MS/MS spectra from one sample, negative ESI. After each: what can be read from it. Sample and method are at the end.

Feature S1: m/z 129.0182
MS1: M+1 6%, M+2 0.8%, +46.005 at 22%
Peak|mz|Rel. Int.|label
1|57.033|100|C3H5O-
2|75.934|22|
3|85.028|33|C4H5O2-
4|96.115|24|
5|105.145|23|
6|115.046|24|
7|129.018|28|C5H5O4- (precursor)
Result: Best ion formula, uncertain: C5H5O4-. This scan alone may not settle the call. Estimated probability 0.75. Observed at 582 s. Collision energy 30.

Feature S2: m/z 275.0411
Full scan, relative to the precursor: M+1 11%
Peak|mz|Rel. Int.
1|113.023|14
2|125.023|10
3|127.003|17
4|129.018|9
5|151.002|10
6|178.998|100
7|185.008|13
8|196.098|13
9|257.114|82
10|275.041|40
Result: Fragments with one fitting formula: 127.003 C5H3O4-, 113.023 C5H5O3-. Observed at 584 s. Collision energy 30.

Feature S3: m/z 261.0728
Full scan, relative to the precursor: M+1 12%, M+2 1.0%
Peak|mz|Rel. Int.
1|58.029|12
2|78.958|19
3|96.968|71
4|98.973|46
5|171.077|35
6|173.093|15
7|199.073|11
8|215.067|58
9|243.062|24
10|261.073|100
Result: Fragments with one fitting formula: 58.029 C2H4NO-. Observed at 584 s. Collision energy 30.

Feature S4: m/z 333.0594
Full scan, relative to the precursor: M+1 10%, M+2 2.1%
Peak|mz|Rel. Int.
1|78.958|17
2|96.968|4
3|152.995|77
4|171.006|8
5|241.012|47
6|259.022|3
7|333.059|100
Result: Precursor loses C6H10O5 to 171.006, C6H12O6 to 152.995. Tentative formulas, best first: C10H14N4O7P-, score 0.47. Observed at 584 s. Collision energy 30.

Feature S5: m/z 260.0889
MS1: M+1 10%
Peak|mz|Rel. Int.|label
1|78.958|67|
2|84.044|15|C4H6NO-
3|96.008|45|C4H2NO2-
4|96.968|68|
5|113.035|100|C4H5N2O2-
6|127.050|11|C5H7N2O2-
7|128.034|19|C5H6NO3-
8|145.061|70|C5H9N2O3-
9|242.016|10|
10|242.078|67|
Result: Likely formula C9H15N3O6 ([M-H]-, ion C9H14N3O6-). Estimated probability 0.94. Observed at 575 s. Collision energy 30.
Possible structures for C9H15N3O6 [M-H]- (probability): aspartylglutamine, NC(=O)CCC(NC(=O)C(N)CC(=O)O)C(=O)O: 29%; glu-asn, NC(=O)CC(NC(=O)C(N)CCC(=O)O)C(=O)O: 13%; none of these: 58%

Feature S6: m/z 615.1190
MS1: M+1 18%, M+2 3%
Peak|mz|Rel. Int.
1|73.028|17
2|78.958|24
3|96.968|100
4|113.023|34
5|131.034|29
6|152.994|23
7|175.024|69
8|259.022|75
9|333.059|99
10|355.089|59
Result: Fragments with one fitting formula: 113.023 C5H5O3-, 73.028 C3H5O2-. Possible markers: 113.023 (hexuronic acid or hexose fragment). Tentative formulas, best first: C29H29O11P2-, score 0.32. Observed at 585 s. Collision energy 30.

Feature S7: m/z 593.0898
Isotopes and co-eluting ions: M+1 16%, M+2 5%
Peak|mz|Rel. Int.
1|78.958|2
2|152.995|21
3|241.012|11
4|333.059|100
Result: Tentative formulas, best first: C22H26O17P-, score 0.45. Observed at 585 s. Collision energy 30.

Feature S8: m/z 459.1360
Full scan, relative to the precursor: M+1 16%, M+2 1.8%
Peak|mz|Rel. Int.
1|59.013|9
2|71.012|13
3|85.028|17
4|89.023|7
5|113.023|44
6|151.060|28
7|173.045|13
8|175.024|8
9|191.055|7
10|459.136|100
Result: Tentative formulas, best first: C16H27O15-, score 0.66; C17H23N4O11-, score 0.32. Assuming C16H27O15-: fragment formulas: 191.055 C7H11O6-, 175.024 C6H7O6-, 173.045 C7H9O5-, 151.060 C5H11O5-, 113.023 C5H5O3-, 89.023 C3H5O3-, 85.028 C4H5O2-, 71.012 C3H3O2-, 59.013 C2H3O2-. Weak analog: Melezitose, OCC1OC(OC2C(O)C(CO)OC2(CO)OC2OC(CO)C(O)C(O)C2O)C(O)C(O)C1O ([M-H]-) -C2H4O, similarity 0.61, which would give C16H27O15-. Observed at 577 s. Collision energy 30.

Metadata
Organism or sample type: Arabidopsis thaliana
MS platform: Thermo Q Exactive HF hybrid Orbitrap
Method: HILIC amide, negative mode
Material: plant tissue
Title: Arabidopsis Nit1 knockout metabolomics
